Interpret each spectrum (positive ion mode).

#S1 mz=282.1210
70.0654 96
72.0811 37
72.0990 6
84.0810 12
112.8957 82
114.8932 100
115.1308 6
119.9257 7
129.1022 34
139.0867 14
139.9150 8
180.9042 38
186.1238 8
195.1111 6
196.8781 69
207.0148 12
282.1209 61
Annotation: Best ion formula, uncertain: C11H21KN3O3+. This ion alone may not settle the call. Eluted at 16 s.

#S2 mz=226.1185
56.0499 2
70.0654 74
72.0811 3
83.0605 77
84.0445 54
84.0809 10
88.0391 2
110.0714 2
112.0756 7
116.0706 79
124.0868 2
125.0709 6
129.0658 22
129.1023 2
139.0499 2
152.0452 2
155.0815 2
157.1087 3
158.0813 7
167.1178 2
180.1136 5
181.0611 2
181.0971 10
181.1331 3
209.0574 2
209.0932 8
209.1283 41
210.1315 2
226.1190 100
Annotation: Ion C10H16N3O3+, likely [M+H]+ of C10H15N3O3; structure open. Likely class: Carboxylic acids and derivatives. This scan alone may not settle the call. Confidence 0.81. Eluted at 21 s.
Possible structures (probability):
- NC1=NC(C(=O)N2CCCC2C(=O)O)CC1 as [M+H]+ (in silico) (0.11)
- glutaminylproline, NC(=O)CCC(N)C(=O)N1CCCC1C(=O)O as [M+H-H2O]+ (0.10)
- N#CCCC(N)C(=O)N1CCCC1C(=O)O as [M+H]+ (in silico) (0.05)
- none of these (0.74)
Peak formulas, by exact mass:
- 70.0654 C4H8N+
- 83.0605 C4H7N2+
- 84.0445 C4H6NO+
- 84.0809 C5H10N+
- 112.0756 C6H10NO+
- 116.0706 C5H10NO2+
- 125.0709 C6H9N2O+
- 129.0658 C5H9N2O2+
- 158.0813 C7H12NO3+
- 180.1136 C9H14N3O+
- 181.0971 C9H13N2O2+
- 226.1190 C10H16N3O3+ precursor

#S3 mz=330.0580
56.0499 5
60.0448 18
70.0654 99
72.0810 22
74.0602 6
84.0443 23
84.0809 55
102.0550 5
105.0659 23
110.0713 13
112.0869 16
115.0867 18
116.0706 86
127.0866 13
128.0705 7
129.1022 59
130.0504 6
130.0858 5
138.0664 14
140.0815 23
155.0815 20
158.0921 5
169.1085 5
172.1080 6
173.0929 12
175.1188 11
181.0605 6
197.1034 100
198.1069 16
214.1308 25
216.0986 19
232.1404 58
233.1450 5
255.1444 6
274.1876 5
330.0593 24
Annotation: Best ion formula, uncertain: C11H17KNO8+. This ion alone may not settle the call. Eluted at 19 s.

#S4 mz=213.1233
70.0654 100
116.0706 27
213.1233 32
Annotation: [M+H]+ of C10H16N2O3; probably Pro-Pro, O=C(O)C1CCCN1C(=O)C1CCCN1 or a near isomer. Confidence 0.74. Eluted at 21 s.
Possible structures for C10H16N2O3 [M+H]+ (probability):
- Pro-Pro, O=C(O)C1CCCN1C(=O)C1CCCN1 (0.74)
- none of these (0.26)
Peak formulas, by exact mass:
- 70.0654 C4H8N+
- 116.0706 C5H10NO2+
- 213.1233 C10H17N2O3+ precursor

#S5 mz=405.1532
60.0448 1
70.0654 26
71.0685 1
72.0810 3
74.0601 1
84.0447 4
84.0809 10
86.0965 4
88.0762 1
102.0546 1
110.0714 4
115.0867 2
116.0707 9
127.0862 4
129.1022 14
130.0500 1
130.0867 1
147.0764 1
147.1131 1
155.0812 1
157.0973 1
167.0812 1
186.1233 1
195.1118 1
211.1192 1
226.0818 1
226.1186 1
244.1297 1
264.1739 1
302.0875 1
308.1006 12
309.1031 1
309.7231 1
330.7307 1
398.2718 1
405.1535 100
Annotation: Best ion formula, uncertain: C17H26KN4O5+. Confidence 0.54. Eluted at 24 s.
Peak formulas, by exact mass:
- 70.0654 C4H8N+
- 72.0810 C4H10N+
- 84.0447 C4H6NO+
- 84.0809 C5H10N+
- 86.0965 C5H12N+
- 102.0546 C4H8NO2+
- 110.0714 C5H8N3+
- 115.0867 C5H11N2O+
- 116.0707 C5H10NO2+
- 127.0862 C6H11N2O+
- 129.1022 C6H13N2O+
- 147.0764 C5H11N2O3+
- 155.0812 C7H11N2O2+
- 244.1297 C10H18N3O4+
- 308.1006 C12H19KN3O4+
- 405.1535 C17H26KN4O5+ precursor

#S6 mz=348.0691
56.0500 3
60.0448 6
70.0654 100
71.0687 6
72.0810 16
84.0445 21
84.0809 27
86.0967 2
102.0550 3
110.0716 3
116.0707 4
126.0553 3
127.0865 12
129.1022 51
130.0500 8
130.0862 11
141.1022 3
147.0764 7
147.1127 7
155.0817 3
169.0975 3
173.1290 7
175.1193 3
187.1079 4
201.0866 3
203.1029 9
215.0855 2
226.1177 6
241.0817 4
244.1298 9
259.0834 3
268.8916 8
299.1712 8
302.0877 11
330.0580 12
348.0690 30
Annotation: [M+H]+ of C10H14N5O7P; best candidate, uncertain: adenosine 5'-monophosphate, Nc1ncnc2c1ncn2C1OC(COP(=O)(O)O)C(O)C1O. This scan alone may not settle the call. Confidence 0.60. Eluted at 20 s.
Possible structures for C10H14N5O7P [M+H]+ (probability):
- adenosine 5'-monophosphate, Nc1ncnc2c1ncn2C1OC(COP(=O)(O)O)C(O)C1O (0.60)
- none of these (0.40)
Peak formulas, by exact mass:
- 60.0448 C2H6NO+
- 70.0654 C4H8N+
- 72.0810 C4H10N+
- 84.0445 C4H6NO+
- 84.0809 C5H10N+
- 127.0865 C6H11N2O+
- 129.1022 C6H13N2O+
- 130.0500 C5H8NO3+
- 130.0862 C6H12NO2+
- 147.0764 C5H11N2O3+
- 203.1029 C8H15N2O4+
- 348.0690 C10H15N5O7P+ precursor

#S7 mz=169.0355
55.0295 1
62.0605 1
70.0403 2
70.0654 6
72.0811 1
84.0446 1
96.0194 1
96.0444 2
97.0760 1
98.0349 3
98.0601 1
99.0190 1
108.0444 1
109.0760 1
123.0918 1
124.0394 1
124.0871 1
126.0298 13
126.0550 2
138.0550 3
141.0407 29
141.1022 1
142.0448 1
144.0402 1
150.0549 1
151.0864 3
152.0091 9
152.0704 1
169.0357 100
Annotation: Likely Uric acid, O=c1[nH]c(=O)c2[nH]c(O)nc2[nH]1 (C5H4N4O3, [M+H]+). Confidence 0.86. Eluted at 20 s.
Possible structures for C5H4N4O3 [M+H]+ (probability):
- Uric acid, O=c1[nH]c(=O)c2[nH]c(O)nc2[nH]1 (0.86)
- 2,4-dihydro-1H-pyrazolo[4,3-d]pyrimidine-3,5,7-trione, O=c1[nH]c(=O)c2[nH][nH]c(=O)c2[nH]1 (0.04)
- none of these (0.10)
Peak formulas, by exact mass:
- 98.0349 C3H4N3O+
- 126.0298 C4H4N3O2+
- 141.0407 C4H5N4O2+
- 169.0357 C5H5N4O3+ precursor

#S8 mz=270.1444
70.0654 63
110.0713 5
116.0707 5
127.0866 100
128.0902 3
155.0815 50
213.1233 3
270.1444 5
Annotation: [M+H]+ of C12H19N3O4; probably Gly-Pro-Pro, NCC(=O)N1CCCC1C(=O)N1CCCC1C(=O)O or a near isomer. Likely class: Polypeptides. Confidence 0.81. Eluted at 23 s.
Possible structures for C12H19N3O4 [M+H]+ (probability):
- Gly-Pro-Pro, NCC(=O)N1CCCC1C(=O)N1CCCC1C(=O)O (0.81)
- none of these (0.19)
Peak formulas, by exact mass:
- 70.0654 C4H8N+
- 110.0713 C5H8N3+
- 116.0707 C5H10NO2+
- 127.0866 C6H11N2O+
- 155.0815 C7H11N2O2+
- 270.1444 C12H20N3O4+ precursor

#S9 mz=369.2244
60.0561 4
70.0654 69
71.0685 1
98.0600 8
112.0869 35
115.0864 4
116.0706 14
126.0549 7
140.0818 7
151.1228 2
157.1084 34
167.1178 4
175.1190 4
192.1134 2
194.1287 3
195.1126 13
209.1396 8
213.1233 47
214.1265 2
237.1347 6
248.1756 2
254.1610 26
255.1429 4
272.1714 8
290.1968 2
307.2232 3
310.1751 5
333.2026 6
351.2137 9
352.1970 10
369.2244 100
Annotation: [M+H]+ of C16H28N6O4; probably H-arg-pro-pro-oh sulfate salt, NC(N)=NCCCC(N)C(=O)N1CCCC1C(=O)N1CCCC1C(=O)O or a near isomer. Likely class: Polypeptides. Confidence 0.76. Eluted at 20 s.
Possible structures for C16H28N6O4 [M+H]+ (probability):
- H-arg-pro-pro-oh sulfate salt, NC(N)=NCCCC(N)C(=O)N1CCCC1C(=O)N1CCCC1C(=O)O (0.76)
- none of these (0.24)
Peak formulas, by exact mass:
- 70.0654 C4H8N+
- 98.0600 C5H8NO+
- 112.0869 C5H10N3+
- 115.0864 C5H11N2O+
- 116.0706 C5H10NO2+
- 126.0549 C6H8NO2+
- 140.0818 C6H10N3O+
- 157.1084 C6H13N4O+
- 167.1178 C9H15N2O+
- 175.1190 C6H15N4O2+
- 194.1287 C10H16N3O+
- 195.1126 C10H15N2O2+
- 209.1396 C10H17N4O+
- 213.1233 C10H17N2O3+
- 237.1347 C11H17N4O2+
- 254.1610 C11H20N5O2+
- 272.1714 C11H22N5O3+
- 307.2232 C15H27N6O+
- 333.2026 C16H25N6O2+
- 351.2137 C16H27N6O3+
- 352.1970 C16H26N5O4+
- 369.2244 C16H29N6O4+ precursor

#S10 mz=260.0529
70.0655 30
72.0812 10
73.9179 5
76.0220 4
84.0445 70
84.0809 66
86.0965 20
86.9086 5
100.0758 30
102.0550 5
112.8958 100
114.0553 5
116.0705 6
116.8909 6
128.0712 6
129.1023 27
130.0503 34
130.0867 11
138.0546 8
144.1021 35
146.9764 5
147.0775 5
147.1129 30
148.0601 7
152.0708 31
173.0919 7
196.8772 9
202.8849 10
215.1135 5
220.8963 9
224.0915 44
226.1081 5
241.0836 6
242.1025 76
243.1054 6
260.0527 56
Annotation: The ion is C6H15NO8P+. This scan alone may not settle the call. Eluted at 16 s.

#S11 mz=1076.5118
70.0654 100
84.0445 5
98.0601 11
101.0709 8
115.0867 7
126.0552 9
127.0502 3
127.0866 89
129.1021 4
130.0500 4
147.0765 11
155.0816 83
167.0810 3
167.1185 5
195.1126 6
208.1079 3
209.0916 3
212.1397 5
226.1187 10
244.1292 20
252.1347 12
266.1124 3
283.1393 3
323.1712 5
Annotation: By mass alone: 155.0816 C7H11N2O2+, 147.0765 C5H11N2O3+, 127.0866 C6H11N2O+, 126.0552 C6H8NO2+, 115.0867 C5H11N2O+, 101.0709 C4H9N2O+, 98.0601 C5H8NO+, 84.0445 C4H6NO+, 70.0654 C4H8N+. Eluted at 25 s.

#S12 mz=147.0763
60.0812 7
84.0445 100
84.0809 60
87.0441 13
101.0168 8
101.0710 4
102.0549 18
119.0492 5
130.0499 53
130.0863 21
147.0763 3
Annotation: Likely Glutamine, NC(=O)CCC(N)C(=O)O (C5H10N2O3, [M+H]+). Likely class: Carboxylic acids and derivatives. Confidence 0.89. Eluted at 19 s.
Possible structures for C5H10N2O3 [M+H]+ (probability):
- Glutamine, NC(=O)CCC(N)C(=O)O (0.89)
- none of these (0.11)
Peak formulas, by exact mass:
- 60.0812 C3H10N+
- 84.0445 C4H6NO+
- 87.0441 C4H7O2+
- 102.0549 C4H8NO2+
- 130.0499 C5H8NO3+
- 147.0763 C5H11N2O3+ precursor

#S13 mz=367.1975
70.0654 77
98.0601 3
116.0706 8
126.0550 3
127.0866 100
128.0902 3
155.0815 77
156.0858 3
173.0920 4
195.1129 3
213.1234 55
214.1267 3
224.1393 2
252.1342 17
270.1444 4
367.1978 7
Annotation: Tentatively NCC(=O)N1CCCC1C(=O)N1CCCC1C(=O)N1CCCC1C(=O)O or a related isomer (C17H26N4O5, [M+H]+). Likely class: Polypeptides. Confidence 0.65. Eluted at 23 s.
Possible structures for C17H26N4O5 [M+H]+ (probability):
- NCC(=O)N1CCCC1C(=O)N1CCCC1C(=O)N1CCCC1C(=O)O (0.65)
- none of these (0.35)
Peak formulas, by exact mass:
- 70.0654 C4H8N+
- 116.0706 C5H10NO2+
- 127.0866 C6H11N2O+
- 155.0815 C7H11N2O2+
- 173.0920 C7H13N2O3+
- 213.1234 C10H17N2O3+
- 252.1342 C12H18N3O3+
- 270.1444 C12H20N3O4+
- 367.1978 C17H27N4O5+ precursor

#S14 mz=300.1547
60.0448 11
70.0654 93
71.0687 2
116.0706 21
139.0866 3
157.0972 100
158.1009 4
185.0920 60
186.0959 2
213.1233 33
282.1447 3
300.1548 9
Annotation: [M+H]+ of C13H21N3O5; probably Ser-Pro-Pro, NC(CO)C(=O)N1CCCC1C(=O)N1CCCC1C(=O)O or a near isomer. Likely class: Polypeptides. Confidence 0.77. Eluted at 21 s.
Possible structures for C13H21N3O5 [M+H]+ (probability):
- Ser-Pro-Pro, NC(CO)C(=O)N1CCCC1C(=O)N1CCCC1C(=O)O (0.77)
- none of these (0.23)
Peak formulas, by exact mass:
- 60.0448 C2H6NO+
- 70.0654 C4H8N+
- 116.0706 C5H10NO2+
- 157.0972 C7H13N2O2+
- 185.0920 C8H13N2O3+
- 213.1233 C10H17N2O3+
- 300.1548 C13H22N3O5+ precursor

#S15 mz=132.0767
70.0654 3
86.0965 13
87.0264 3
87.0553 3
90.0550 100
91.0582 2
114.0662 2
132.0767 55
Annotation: Likely Creatine, CN(CC(=O)O)C(=N)N (C4H9N3O2, [M+H]+). Likely class: Carboxylic acids and derivatives. Confidence 0.89. Eluted at 17 s.
Possible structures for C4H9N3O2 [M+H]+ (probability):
- Creatine, CN(CC(=O)O)C(=N)N (0.89)
- none of these (0.11)
Peak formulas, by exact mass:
- 90.0550 C3H8NO2+
- 132.0767 C4H10N3O2+ precursor

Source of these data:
Organism: Homo sapiens
Instrument: Q Exactive
Preparation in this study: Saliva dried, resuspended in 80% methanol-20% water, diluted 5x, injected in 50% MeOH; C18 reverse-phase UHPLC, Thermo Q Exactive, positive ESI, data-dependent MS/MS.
Study design: Untargeted LC-MS/MS of saliva from adults with a range of depressive symptoms, lean to obese, to link the oral microbiome and metabolome with obesity, depressive symptoms and inflammation. Saliva was collected at five times across one day. Water blanks and standard mixes were run alongside.
Time: waking
Material: saliva
Extract: 80% methanol
Dataset: SEED - Saliva Dataset
MassIVE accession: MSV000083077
